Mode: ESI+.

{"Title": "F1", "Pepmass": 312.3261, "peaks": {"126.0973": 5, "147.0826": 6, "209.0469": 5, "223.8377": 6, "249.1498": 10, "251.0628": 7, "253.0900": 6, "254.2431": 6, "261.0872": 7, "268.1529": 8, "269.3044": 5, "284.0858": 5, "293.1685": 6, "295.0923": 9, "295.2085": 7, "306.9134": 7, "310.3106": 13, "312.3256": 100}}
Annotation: Best ion formula, uncertain: C20H42NO+. A better scan would help confirm this. Elutes at 10.8 min.

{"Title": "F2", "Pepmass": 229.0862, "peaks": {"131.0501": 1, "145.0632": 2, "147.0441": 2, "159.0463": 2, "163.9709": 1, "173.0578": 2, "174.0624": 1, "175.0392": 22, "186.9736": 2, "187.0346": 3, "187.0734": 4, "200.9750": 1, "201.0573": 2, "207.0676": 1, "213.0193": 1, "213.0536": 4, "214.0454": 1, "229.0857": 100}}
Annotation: Ion C14H13O3+, likely [M+H]+ of C14H12O3; structure open. A better scan would help confirm this. (p = 0.88). Elutes at 10.5 min.
Fragment ions: m/z 147.0441 C9H7O2+ loss of C5H6O; m/z 175.0392 C10H7O3+ loss of C4H6; m/z 213.0536 C13H9O3+ loss of CH4; m/z 229.0857 C14H13O3+ (precursor)
Possible structures for C14H12O3 [M+H]+ (probability): Seselin, CC1(C)C=Cc2c(ccc3ccc(=O)oc23)O1 (0.16); Xanthyletin, CC1(C)C=Cc2cc3ccc(=O)oc3cc2O1 (0.09); none of these (0.75)

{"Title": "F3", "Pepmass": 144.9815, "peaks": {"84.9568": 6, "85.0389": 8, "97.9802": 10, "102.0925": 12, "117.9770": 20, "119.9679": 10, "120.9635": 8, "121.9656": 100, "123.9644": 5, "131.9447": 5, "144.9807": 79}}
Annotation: Reads as inorganic or metal-containing ion. A better scan would help confirm this. (p = 0.74). Elutes at 10.5 min.

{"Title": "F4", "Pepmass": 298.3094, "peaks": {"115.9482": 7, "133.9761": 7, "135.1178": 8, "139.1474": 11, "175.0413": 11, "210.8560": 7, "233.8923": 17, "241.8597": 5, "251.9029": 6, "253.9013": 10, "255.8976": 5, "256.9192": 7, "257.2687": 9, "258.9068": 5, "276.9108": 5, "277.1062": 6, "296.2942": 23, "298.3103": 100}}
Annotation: Best ion formula, uncertain: C19H40NO+. A better scan would help confirm this. Elutes at 10.8 min.

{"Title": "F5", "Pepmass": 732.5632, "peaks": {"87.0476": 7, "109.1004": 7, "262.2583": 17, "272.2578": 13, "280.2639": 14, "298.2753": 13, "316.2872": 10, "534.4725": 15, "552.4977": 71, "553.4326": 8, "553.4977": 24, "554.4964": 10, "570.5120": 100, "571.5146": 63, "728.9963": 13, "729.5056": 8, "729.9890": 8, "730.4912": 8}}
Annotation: Best ion formula, uncertain: C40H78NO10+. A better scan would help confirm this. (p = 0.74). Elutes at 11.2 min.
Fragment ions: m/z 109.1004 C8H13+; m/z 272.2578 C16H34NO2+; m/z 280.2639 C18H34NO+; m/z 534.4725 C30H64NO6+; m/z 552.4977 C34H66NO4+; m/z 553.4977 C38H65O2+

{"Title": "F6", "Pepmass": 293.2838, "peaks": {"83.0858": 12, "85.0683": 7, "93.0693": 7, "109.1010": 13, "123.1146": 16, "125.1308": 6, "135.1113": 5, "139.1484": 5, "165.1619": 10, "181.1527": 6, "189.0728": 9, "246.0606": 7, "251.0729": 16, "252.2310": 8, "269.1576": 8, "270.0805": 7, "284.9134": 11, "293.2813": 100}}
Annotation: Low-mass fragments fit 109.1010 C8H13+, 93.0693 C7H9+, 83.0858 C6H11+. Elutes at 10.4 min.

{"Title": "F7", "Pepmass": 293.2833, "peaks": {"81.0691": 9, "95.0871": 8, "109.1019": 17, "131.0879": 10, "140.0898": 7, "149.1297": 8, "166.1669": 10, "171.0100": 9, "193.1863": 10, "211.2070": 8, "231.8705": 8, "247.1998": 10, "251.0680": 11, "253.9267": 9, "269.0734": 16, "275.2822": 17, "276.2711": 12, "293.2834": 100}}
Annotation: Ion formula C20H37O+; adduct and structure open. A better scan would help confirm this. Elutes at 10.4 min.

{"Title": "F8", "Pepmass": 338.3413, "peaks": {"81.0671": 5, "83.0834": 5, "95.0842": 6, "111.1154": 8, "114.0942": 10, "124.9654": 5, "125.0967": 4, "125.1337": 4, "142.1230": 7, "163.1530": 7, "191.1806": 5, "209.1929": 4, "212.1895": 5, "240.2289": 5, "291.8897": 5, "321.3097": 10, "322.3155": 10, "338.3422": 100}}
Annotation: Best ion formula, uncertain: C22H44NO+. Elutes at 11.3 min.

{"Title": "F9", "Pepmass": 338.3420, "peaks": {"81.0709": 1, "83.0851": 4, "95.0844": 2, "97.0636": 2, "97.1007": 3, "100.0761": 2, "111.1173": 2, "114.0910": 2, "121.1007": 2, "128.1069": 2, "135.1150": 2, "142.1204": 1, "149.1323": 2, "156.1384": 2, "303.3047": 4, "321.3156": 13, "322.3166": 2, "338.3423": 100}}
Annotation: A weak lead: FA 22:1 amide, C22H43NO, [M+H]+. (p = 0.50). Elutes at 11.3 min.
Fragment ions: m/z 83.0851 C6H11+; m/z 95.0844 C7H11+; m/z 97.0636 C6H9O+; m/z 97.1007 C7H13+; m/z 100.0761 C5H10NO+; m/z 111.1173 C8H15+; m/z 114.0910 C6H12NO+; m/z 121.1007 C9H13+; m/z 128.1069 C7H14NO+; m/z 149.1323 C11H17+; m/z 156.1384 C9H18NO+; m/z 303.3047 C22H39+ loss of H2O + NH3; m/z 321.3156 C22H41O+ loss of NH3; m/z 338.3423 C22H44NO+ (precursor)

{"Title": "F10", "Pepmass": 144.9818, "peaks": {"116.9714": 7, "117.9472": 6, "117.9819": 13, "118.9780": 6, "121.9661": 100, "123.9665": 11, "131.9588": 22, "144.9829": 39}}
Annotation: Reads as inorganic or metal-containing ion. (p = 0.80). Elutes at 11.1 min.

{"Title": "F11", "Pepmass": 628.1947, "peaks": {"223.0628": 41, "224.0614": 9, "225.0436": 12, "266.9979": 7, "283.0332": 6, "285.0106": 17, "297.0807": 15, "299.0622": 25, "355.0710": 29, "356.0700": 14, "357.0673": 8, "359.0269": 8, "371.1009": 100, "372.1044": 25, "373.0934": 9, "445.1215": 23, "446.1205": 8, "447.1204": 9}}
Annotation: Reads as siloxane background ion. (p = 0.95). Elutes at 11.2 min.

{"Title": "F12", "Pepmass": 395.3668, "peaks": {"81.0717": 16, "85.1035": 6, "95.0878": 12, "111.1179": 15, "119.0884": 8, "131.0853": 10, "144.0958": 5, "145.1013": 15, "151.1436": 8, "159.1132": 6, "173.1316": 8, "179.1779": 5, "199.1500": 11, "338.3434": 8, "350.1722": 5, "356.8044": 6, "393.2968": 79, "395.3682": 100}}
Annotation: Best ion formula, uncertain: C29H47+. A better scan would help confirm this. Elutes at 11.3 min.

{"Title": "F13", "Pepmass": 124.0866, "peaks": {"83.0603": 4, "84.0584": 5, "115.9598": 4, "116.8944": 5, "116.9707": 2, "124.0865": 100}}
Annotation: Best ion formula, uncertain: C6H10N3+. Elutes at 10.6 min.

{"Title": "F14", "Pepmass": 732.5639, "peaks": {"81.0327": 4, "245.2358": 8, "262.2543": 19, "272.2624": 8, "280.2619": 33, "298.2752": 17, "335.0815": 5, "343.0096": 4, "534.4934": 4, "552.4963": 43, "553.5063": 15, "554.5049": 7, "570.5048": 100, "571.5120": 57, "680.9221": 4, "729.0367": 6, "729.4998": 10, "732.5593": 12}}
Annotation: Best ion formula, uncertain: C40H78NO10+. A better scan would help confirm this. Elutes at 11.2 min.

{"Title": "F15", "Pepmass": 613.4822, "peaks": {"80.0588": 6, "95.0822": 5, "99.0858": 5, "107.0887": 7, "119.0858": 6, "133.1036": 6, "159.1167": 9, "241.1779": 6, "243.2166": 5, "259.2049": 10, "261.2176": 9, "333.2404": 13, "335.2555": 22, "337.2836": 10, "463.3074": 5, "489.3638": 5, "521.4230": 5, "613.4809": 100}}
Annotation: Best ion formula, uncertain: C39H65O5+. Elutes at 11.2 min.

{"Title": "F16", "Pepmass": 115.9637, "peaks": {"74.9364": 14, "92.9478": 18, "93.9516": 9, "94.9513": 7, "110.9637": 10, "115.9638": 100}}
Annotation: Reads as inorganic or metal-containing ion. (p = 0.65). Elutes at 10.8 min.

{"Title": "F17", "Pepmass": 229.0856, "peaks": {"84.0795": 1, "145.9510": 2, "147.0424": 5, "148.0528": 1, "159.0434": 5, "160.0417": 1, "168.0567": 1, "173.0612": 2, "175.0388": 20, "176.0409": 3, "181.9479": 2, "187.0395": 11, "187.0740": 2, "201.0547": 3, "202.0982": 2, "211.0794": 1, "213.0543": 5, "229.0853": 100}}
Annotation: Ion C14H13O3+, likely [M+H]+ of C14H12O3; structure open. A better scan would help confirm this. (p = 0.91). Elutes at 10.5 min.
Fragment ions: m/z 159.0434 C10H7O2+ loss of C4H6O; m/z 175.0388 C10H7O3+ loss of C4H6; m/z 187.0395 C11H7O3+ loss of C3H6; m/z 201.0547 C12H9O3+ loss of C2H4; m/z 213.0543 C13H9O3+ loss of CH4; m/z 229.0853 C14H13O3+ (precursor)
Possible structures for C14H12O3 [M+H]+ (probability): Seselin, CC1(C)C=Cc2c(ccc3ccc(=O)oc23)O1 (0.17); Xanthyletin, CC1(C)C=Cc2cc3ccc(=O)oc3cc2O1 (0.10); none of these (0.73)

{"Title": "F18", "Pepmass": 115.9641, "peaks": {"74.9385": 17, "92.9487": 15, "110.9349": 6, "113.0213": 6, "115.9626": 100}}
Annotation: Reads as inorganic or metal-containing ion. (p = 0.65). Elutes at 10.7 min.

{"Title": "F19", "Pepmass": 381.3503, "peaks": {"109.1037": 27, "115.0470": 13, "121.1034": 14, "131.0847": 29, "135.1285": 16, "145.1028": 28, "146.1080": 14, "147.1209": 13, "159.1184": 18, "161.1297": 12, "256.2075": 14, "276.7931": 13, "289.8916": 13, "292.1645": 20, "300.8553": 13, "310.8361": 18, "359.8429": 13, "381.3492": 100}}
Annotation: Best ion formula, uncertain: C28H45+. A better scan would help confirm this. Much of the strong signal is not assigned to this ion. Elutes at 10.9 min.

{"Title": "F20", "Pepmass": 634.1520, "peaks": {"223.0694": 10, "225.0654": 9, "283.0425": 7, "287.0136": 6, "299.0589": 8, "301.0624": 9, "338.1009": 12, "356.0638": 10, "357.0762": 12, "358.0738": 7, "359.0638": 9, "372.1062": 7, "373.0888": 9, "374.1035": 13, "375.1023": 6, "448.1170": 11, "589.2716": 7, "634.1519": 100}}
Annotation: Ranked ion formulas (unconfirmed): C28H32N3O10S2+, score 0.12. Elutes at 11.2 min.

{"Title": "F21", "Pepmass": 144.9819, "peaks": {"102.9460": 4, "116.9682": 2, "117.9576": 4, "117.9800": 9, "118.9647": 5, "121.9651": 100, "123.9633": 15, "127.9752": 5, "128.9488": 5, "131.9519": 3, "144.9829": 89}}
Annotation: Reads as inorganic or metal-containing ion. (p = 0.80). Elutes at 11.1 min.

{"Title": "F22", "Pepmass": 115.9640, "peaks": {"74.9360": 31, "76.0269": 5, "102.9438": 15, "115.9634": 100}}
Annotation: Reads as inorganic or metal-containing ion. A better scan would help confirm this. (p = 0.70). Elutes at 10.7 min.

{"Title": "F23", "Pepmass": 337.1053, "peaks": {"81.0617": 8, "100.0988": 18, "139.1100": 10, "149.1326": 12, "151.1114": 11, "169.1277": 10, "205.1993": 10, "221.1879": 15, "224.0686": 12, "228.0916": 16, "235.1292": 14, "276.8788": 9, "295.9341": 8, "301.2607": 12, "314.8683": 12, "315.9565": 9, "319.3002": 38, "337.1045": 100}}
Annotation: Best ion formula, uncertain: C18H18NaO5+. A better scan would help confirm this. Elutes at 10.7 min.

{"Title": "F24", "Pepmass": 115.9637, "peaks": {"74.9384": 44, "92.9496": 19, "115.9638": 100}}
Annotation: Reads as inorganic or metal-containing ion. A better scan would help confirm this. (p = 0.78). Elutes at 11.3 min.

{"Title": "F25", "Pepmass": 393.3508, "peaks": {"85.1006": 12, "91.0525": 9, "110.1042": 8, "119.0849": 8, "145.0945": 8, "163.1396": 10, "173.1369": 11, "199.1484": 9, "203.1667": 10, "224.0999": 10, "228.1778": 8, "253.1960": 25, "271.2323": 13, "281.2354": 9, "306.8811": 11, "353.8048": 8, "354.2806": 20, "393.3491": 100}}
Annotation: Low-mass fragments fit 119.0849 C9H11+, 85.1006 C6H13+. Elutes at 11.1 min.

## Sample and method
Species: Citrus sinensis
Acquired on: maXis 4G
Study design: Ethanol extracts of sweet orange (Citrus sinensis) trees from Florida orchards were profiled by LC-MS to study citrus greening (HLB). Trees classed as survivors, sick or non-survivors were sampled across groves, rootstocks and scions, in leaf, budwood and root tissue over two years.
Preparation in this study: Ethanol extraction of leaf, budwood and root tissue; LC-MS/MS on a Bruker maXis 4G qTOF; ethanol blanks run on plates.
Extract: ethanol
Disease rating: 1
Setting: orchard grove
Strain: Ruby Red scion
Genotype: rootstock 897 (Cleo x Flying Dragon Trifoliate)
Material: Roots
Data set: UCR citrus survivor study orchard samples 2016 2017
